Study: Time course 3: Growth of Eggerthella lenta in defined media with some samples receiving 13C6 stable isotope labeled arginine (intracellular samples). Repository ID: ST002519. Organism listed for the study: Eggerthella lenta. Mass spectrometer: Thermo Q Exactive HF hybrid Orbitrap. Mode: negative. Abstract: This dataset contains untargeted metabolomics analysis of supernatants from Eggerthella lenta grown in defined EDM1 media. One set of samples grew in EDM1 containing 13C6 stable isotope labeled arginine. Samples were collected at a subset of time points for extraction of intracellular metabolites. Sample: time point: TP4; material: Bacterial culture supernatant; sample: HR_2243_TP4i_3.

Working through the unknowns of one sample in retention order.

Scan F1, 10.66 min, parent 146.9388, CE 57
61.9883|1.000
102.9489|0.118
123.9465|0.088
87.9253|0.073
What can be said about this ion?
Likely inorganic or metal-containing ion. (p = 0.80) The spectrum may be mixed.

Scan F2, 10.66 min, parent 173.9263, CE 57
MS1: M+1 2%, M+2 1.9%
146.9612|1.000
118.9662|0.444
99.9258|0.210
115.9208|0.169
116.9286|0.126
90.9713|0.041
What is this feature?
Likely inorganic or metal-containing ion. (p = 0.80)

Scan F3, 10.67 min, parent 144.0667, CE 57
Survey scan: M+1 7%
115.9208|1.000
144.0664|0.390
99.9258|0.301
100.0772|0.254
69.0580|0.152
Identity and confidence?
Ion formula probably C6H10NO3-.

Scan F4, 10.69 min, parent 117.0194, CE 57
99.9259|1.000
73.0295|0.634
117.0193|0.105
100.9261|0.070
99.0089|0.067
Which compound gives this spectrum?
Likely Succinic acid, O=C(O)CCC(=O)O (C4H6O4, [M-H]-). The spectrum may be mixed.

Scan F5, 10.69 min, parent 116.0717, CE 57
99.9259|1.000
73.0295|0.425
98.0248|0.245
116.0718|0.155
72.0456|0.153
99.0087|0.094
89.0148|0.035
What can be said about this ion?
Likely formula C5H11NO2 ([M-H]-, ion C5H10NO2-). Much of the strong signal is not assigned to this ion. The spectrum may be mixed.

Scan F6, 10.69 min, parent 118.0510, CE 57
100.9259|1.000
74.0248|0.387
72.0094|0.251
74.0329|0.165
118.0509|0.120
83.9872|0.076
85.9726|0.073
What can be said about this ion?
No formula scored well. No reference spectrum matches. The spectrum may be mixed.

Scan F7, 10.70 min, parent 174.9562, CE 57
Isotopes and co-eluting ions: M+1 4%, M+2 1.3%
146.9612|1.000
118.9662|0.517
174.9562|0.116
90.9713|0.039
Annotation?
Probably not a sample metabolite as such: calcium adduct ion, CaC3H3O6-. (p = 0.89)

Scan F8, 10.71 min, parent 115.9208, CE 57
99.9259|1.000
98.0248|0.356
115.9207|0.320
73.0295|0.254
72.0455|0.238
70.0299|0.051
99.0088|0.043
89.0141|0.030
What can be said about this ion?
No formula scored well. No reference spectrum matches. The spectrum may be mixed.

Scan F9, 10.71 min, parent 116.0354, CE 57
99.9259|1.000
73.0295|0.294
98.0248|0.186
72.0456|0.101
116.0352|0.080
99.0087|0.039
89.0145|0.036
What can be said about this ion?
Composition C4H6NO3-; not identified further. Much of the strong signal is not assigned to this ion. The spectrum may be mixed.

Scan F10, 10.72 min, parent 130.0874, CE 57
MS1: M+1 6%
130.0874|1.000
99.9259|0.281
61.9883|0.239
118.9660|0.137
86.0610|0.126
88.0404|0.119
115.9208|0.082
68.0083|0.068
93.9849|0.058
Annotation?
Composition C6H12NO2-; not identified further.

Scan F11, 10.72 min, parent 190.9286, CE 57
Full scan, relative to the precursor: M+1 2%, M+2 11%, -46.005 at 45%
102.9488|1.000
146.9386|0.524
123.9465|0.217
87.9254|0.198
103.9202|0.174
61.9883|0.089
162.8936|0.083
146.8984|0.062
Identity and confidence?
Likely inorganic or metal-containing ion. (p = 0.80)

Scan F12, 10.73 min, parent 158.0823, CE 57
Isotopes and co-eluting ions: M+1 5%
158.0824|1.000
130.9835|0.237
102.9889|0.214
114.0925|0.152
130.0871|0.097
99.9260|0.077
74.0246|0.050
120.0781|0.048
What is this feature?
Likely formula C7H13NO3 ([M-H]-, ion C7H12NO3-).

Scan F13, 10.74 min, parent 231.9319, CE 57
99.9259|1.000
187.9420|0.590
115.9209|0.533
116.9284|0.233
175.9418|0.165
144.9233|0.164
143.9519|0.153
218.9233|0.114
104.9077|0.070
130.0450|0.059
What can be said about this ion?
Likely inorganic or metal-containing ion. (p = 0.80)

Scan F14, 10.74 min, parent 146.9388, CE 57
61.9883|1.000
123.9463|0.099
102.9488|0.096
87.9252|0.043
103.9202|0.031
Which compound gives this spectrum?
Likely inorganic or metal-containing ion. (p = 0.80) The spectrum may be mixed.

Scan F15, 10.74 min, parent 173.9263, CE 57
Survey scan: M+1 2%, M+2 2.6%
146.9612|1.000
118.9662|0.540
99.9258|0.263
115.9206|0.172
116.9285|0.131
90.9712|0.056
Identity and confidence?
Likely inorganic or metal-containing ion. (p = 0.80)

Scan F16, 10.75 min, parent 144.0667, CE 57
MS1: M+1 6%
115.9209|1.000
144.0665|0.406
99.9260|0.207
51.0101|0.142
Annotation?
Ion formula probably C6H10NO3-.
